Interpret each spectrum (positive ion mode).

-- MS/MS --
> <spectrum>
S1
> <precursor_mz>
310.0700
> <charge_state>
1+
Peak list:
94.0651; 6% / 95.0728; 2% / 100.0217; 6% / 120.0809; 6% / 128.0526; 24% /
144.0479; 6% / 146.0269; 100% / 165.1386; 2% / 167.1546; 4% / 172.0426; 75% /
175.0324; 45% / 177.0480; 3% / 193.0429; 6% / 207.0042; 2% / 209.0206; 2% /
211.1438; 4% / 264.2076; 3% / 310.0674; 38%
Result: Low-mass fragments fit 120.0809 C8H10N+, 94.0651 C6H8N+. Ranked ion formulas (unconfirmed): C9H16N3O7S+ 0.30. Retention time: 114 s.

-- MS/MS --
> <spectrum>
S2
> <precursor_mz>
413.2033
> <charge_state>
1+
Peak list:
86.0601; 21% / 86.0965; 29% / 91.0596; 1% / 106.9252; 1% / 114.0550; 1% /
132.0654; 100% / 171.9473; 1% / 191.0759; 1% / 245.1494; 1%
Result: Likely formula C18H28N4O7 ([M+H]+, ion C18H29N4O7+). Retention time: 109 s.
Peak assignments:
- 86.0601 C4H8NO+
- 86.0965 C5H12N+
- 132.0654 C5H10NO3+

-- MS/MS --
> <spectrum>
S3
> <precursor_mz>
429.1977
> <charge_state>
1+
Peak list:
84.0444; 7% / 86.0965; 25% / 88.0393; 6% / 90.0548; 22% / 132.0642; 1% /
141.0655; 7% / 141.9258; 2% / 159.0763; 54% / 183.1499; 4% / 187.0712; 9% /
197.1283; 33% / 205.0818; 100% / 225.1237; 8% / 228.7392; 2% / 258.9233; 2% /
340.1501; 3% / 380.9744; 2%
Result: Likely formula C18H28N4O8 ([M+H]+, ion C18H29N4O8+). Retention time: 113 s.
Peak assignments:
- 84.0444 C4H6NO+
- 86.0965 C5H12N+
- 88.0393 C3H6NO2+
- 90.0548 C3H8NO2+
- 141.0655 C6H9N2O2+
- 159.0763 C6H11N2O3+
- 187.0712 C7H11N2O4+
- 197.1283 C10H17N2O2+
- 205.0818 C7H13N2O5+
- 225.1237 C11H17N2O3+

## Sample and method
Source: Pseudomonas
MS platform: Q Exactive
Data set: Fractions Pseudomonas
